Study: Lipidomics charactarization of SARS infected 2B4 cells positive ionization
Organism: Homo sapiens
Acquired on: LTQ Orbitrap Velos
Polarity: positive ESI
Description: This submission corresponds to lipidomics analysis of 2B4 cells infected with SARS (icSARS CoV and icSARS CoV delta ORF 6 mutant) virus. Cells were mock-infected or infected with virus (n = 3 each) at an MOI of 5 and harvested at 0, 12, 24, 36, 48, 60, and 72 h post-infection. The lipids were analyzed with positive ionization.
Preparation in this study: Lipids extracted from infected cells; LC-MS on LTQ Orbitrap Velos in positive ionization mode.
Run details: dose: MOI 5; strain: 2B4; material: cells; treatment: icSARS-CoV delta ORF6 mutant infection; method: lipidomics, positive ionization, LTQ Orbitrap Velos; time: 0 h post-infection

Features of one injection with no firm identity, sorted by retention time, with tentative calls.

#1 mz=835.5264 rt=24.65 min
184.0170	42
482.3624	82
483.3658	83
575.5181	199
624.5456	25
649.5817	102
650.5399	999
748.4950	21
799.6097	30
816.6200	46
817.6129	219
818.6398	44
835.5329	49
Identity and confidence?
Best ion formula, uncertain: C48H76NaO10+. (p = 0.59).
Peaks: 483.3658 = C28H51O6+; 835.5329 = C48H76NaO10+ (precursor)

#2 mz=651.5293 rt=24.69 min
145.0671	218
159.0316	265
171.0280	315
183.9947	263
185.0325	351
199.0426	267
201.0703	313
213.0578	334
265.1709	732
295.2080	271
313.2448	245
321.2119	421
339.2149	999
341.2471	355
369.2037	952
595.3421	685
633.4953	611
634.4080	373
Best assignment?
Ion formula C43H71O4+; adduct and structure open. A better scan would help confirm this. Much of the strong signal is not assigned to this ion.

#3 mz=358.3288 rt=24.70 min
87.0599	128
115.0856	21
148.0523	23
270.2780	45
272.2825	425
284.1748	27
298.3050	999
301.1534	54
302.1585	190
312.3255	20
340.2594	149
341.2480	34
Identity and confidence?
Best ion formula, uncertain: C21H44NO3+. A better scan would help confirm this.

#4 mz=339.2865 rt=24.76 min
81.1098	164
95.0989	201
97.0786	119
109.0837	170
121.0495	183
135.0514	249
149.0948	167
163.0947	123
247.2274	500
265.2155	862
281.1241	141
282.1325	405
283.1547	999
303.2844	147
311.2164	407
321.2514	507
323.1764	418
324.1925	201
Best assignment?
Best ion formula, uncertain: C21H39O3+. A better scan would help confirm this. Much of the strong signal is not assigned to this ion.

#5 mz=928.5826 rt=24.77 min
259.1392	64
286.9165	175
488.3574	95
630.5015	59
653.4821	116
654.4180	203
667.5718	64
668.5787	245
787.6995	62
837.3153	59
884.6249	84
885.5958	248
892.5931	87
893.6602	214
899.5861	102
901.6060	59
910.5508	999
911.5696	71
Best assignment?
Best ion formula, uncertain: C49H87NO13P+. A better scan would help confirm this. (p = 0.73).
Peaks: 653.4821 = C37H67NO8+•; 654.4180 = C35H60NO10+; 667.5718 = C41H80O4P+; 668.5787 = C40H78NO6+; 910.5508 = C49H83O13P+•

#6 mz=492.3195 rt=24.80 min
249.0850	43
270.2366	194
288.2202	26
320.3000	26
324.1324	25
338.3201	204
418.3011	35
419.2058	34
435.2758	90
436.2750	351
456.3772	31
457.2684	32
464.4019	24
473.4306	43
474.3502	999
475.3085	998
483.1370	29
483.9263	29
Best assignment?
Best ion formula, uncertain: C28H47NO4P+. This ion alone may not settle the call. Much of the strong signal is not assigned to this ion.

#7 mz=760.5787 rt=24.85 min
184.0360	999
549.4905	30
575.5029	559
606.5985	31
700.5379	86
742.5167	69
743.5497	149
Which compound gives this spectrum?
Probably PC 34:1, C42H82NO8P, as [M+H]+. (p = 0.84).
Peaks: 184.0360 = C4H11NO5P+; 575.5029 = C40H65NO+•

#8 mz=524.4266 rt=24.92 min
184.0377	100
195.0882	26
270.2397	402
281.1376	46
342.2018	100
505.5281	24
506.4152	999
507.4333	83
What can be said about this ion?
Best ion formula, uncertain: C31H58NO5+. A better scan would help confirm this. (p = 0.76).
Peaks: 270.2397 = C16H32NO2+; 506.4152 = C31H56NO4+

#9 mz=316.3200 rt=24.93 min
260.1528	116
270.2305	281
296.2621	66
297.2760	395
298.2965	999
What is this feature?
Best ion formula, uncertain: C19H42NO2+. A better scan would help confirm this.

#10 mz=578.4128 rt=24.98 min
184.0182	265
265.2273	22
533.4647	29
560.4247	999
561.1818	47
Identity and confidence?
Ion formula C30H61NO7P+; adduct and structure open. A better scan would help confirm this. Much of the strong signal is not assigned to this ion.

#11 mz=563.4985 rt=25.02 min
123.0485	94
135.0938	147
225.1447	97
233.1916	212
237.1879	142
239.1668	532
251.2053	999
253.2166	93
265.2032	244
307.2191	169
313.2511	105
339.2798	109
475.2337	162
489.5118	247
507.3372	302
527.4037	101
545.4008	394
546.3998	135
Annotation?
Best ion formula, uncertain: C36H67O4+. A better scan would help confirm this.

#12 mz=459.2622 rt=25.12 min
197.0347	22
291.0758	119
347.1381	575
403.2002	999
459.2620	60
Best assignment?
Best ion formula, uncertain: C27H40O4P+. (p = 0.54).
Peaks: 291.0758 = C15H16O4P+; 347.1381 = C19H24O4P+; 403.2002 = C23H32O4P+; 459.2620 = C27H40O4P+ (precursor)

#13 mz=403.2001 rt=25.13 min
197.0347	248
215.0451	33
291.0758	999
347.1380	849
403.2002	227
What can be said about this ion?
Best ion formula, uncertain: C23H32O4P+. (p = 0.60).
Structure candidates for C23H31O4P [M+H]+, most likely first: Cc1cc2c(c(C(C)(C)C)c1)OP(=O)(O)Oc1c(cc(C)cc1C(C)(C)C)C2: 0.31; not listed: 0.69
Peaks: 197.0347 = C9H10O3P+; 291.0758 = C15H16O4P+; 347.1380 = C19H24O4P+; 403.2002 = C23H32O4P+ (precursor)

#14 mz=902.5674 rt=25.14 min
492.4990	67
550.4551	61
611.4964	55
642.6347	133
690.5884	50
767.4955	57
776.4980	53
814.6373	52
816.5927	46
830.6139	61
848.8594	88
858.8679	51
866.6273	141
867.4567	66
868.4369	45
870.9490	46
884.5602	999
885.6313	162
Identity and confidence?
Best ion formula, uncertain: C47H85NO13P+. This ion alone may not settle the call. (p = 0.77).
Peaks: 550.4551 = C30H65NO5P+; 690.5884 = C43H81NO3P+; 767.4955 = C46H72O7P+; 884.5602 = C47H83NO12P+

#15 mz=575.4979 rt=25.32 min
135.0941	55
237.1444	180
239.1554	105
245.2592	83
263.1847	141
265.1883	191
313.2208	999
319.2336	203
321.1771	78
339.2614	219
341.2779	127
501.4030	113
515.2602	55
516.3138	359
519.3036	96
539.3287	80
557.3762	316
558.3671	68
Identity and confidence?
Ion formula C37H67O4+; adduct and structure open. A better scan would help confirm this. Much of the strong signal is not assigned to this ion.

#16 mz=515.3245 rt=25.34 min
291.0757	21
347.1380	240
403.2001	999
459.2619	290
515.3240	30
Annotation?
Ion C31H48O4P+, likely [M+H]+ of C31H47O4P; structure open. (p = 0.85).
Peaks: 347.1380 = C19H24O4P+; 403.2001 = C23H32O4P+; 459.2619 = C27H40O4P+; 515.3240 = C31H48O4P+ (precursor)

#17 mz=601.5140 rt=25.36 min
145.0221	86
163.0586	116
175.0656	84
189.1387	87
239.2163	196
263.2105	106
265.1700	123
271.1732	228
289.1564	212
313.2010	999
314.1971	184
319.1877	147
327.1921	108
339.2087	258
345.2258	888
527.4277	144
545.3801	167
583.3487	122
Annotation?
Ion formula C39H69O4+; adduct and structure open. A better scan would help confirm this. Much of the strong signal is not assigned to this ion.

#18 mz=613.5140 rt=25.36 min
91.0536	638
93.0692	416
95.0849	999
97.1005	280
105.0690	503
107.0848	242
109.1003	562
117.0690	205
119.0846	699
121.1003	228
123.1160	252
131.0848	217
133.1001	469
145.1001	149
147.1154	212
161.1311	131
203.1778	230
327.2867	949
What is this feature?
Best ion formula, uncertain: C40H69O4+.
Peaks: 91.0536 = C7H7+; 93.0692 = C7H9+; 95.0849 = C7H11+; 97.1005 = C7H13+; 105.0690 = C8H9+; 107.0848 = C8H11+; 109.1003 = C8H13+; 117.0690 = C9H9+; 119.0846 = C9H11+; 121.1003 = C9H13+; 123.1160 = C9H15+; 131.0848 = C10H11+; 133.1001 = C10H13+; 145.1001 = C11H13+; 147.1154 = C11H15+; 161.1311 = C12H17+; 203.1778 = C15H23+; 327.2867 = C20H39O3+

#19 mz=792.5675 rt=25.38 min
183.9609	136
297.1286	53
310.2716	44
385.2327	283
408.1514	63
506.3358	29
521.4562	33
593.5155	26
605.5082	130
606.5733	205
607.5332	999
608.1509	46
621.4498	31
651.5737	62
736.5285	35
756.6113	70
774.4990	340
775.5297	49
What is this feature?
Ion formula C42H83NO10P+; adduct and structure open. A better scan would help confirm this.

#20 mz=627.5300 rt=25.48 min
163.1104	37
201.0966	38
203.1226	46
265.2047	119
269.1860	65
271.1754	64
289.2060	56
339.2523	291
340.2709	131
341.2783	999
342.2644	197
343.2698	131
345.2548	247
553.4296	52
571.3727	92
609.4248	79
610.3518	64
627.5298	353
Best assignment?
Ion formula C41H71O4+; adduct and structure open. A better scan would help confirm this. Much of the strong signal is not assigned to this ion.

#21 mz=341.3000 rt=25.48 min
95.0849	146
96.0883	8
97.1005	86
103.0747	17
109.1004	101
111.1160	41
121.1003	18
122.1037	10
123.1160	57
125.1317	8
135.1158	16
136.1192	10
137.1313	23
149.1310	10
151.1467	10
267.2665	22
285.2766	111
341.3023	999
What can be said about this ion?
Ion C21H41O3+, likely [M+H]+ of C21H40O3; structure open. (p = 0.71).
Peaks: 95.0849 = C7H11+; 97.1005 = C7H13+; 103.0747 = C5H11O2+; 109.1004 = C8H13+; 111.1160 = C8H15+; 121.1003 = C9H13+; 123.1160 = C9H15+; 125.1317 = C9H17+; 135.1158 = C10H15+; 137.1313 = C10H17+; 149.1310 = C11H17+; 151.1467 = C11H19+; 267.2665 = C18H35O+; 285.2766 = C18H37O2+; 341.3023 = C21H41O3+ (precursor)

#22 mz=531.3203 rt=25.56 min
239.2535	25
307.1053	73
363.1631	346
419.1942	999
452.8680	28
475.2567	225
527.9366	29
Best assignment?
Best ion formula, uncertain: C31H48O5P+. (p = 0.62).
Peaks: 419.1942 = C23H32O5P+; 475.2567 = C27H40O5P+

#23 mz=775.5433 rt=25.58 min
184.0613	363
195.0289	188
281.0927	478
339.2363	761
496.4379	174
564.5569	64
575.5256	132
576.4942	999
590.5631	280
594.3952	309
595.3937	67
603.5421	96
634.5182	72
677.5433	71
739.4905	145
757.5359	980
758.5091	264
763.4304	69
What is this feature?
Best ion formula, uncertain: C42H80O10P+. A better scan would help confirm this.

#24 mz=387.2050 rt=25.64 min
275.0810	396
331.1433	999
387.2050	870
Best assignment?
Ion C24H32ClO2+, likely [M+H]+ of C24H31ClO2; structure open. A better scan would help confirm this. (p = 0.70).
Structure candidates for C24H31ClO2 [M+H]+, most likely first: CC(C)(C)C1=CC(=C2C=C(C(C)(C)C)C(=O)C(C(C)(C)C)=C2)C=C(Cl)C1=O: 0.31; not listed: 0.69
Peaks: 275.0810 = C16H16ClO2+; 331.1433 = C20H24ClO2+; 387.2050 = C24H32ClO2+ (precursor)

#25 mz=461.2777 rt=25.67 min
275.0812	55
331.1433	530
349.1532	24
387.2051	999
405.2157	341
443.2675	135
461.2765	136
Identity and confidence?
Precursor loses H2O to 443.2675, C4H8 to 405.2157. Candidate ion formulas, none certain: C27H42O4P+ (100% of fragment height). If C27H42O4P+: peaks explained: 443.2675 C27H40O3P+, 405.2157 C23H34O4P+, 387.2051 C23H32O3P+, 331.1433 C19H24O3P+, 275.0812 C15H16O3P+.
